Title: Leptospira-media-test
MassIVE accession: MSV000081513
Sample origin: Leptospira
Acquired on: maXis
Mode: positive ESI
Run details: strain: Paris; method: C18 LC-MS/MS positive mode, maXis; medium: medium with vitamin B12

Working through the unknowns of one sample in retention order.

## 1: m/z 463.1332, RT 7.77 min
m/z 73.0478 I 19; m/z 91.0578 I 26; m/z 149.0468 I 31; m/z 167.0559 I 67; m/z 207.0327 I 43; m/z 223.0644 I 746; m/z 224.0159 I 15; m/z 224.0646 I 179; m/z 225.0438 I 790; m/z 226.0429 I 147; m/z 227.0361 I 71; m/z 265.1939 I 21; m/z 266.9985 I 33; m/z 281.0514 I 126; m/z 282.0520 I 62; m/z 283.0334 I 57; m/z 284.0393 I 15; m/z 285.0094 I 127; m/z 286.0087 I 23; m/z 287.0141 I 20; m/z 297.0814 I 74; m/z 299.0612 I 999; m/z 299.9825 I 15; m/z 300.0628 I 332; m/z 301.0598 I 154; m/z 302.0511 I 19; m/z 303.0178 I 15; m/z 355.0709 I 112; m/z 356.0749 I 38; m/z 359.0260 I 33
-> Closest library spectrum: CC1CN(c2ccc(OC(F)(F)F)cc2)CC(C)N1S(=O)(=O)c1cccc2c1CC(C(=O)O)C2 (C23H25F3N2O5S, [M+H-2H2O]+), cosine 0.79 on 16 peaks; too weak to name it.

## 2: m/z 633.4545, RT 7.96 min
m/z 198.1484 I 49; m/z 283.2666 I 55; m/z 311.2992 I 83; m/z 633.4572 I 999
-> Best ion formula, uncertain: C34H65O10+. A better scan would help confirm this.

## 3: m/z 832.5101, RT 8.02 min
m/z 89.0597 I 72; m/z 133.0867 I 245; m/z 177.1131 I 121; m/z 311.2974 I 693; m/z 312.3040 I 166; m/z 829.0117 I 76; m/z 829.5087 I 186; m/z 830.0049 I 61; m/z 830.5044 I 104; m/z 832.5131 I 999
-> Fragments with one fitting formula: 133.0867 C6H13O3+, 89.0597 C4H9O2+. Commonly read as 133.0867 (polyethylene glycol unit), though other structures fit.

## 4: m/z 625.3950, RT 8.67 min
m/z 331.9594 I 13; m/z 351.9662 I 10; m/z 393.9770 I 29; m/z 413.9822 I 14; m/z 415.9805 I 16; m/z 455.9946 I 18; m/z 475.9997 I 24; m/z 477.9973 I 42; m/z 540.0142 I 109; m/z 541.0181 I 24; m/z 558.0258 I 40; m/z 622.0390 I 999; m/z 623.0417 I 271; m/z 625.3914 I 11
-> Best ion formula, uncertain: C34H57O10+. The call may need more than this one scan. Much of the strong signal is not assigned to this ion.

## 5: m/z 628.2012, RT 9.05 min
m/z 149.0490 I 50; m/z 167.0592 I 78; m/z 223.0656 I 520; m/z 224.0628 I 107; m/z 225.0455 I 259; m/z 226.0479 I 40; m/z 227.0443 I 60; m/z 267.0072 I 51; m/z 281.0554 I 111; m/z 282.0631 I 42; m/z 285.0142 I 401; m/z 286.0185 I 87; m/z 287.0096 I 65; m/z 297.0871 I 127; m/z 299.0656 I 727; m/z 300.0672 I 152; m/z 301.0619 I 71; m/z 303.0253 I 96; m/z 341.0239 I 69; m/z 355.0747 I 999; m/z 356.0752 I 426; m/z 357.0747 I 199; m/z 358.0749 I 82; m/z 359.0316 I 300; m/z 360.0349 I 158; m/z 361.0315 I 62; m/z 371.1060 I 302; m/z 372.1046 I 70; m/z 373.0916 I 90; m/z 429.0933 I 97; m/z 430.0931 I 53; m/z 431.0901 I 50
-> Reads as siloxane background ion.

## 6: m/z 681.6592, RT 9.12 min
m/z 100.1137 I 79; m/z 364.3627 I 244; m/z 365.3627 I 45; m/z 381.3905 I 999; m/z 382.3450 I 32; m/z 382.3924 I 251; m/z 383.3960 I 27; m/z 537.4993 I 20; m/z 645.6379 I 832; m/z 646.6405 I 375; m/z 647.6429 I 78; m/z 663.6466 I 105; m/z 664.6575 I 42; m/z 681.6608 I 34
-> Losses from the precursor: H2O to 663.6466, 2 H2O to 645.6379.

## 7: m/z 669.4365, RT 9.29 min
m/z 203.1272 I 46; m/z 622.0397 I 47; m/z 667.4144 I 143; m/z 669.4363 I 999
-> Best ion formula, uncertain: C40H61O8+. A better scan would help confirm this.

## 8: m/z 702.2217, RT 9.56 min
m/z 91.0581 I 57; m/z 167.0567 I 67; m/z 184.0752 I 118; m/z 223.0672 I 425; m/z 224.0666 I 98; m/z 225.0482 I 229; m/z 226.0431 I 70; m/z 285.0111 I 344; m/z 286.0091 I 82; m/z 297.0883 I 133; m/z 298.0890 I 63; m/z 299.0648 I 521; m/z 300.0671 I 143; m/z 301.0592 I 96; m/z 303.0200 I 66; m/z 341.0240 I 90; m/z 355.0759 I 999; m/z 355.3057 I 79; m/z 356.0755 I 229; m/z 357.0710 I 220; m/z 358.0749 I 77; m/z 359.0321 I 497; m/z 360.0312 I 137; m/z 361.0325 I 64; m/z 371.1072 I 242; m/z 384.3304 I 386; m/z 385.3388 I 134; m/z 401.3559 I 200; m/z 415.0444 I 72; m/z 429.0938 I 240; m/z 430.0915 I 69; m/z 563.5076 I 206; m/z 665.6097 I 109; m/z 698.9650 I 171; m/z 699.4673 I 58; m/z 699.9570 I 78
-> Reads as siloxane background ion.
